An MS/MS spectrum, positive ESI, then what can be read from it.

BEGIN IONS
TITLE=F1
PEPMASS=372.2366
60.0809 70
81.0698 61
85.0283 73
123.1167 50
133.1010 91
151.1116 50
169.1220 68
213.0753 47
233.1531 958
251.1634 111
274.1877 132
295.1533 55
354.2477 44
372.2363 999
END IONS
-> By mass alone: 169.1220 C10H17O2+, 151.1116 C10H15O+, 133.1010 C10H13+, 123.1167 C9H15+, 85.0283 C4H5O2+, 81.0698 C6H9+, 60.0809 C3H10N+. Retention 10.7 min.

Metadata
Source: Homo sapiens
Material: meconium
Method: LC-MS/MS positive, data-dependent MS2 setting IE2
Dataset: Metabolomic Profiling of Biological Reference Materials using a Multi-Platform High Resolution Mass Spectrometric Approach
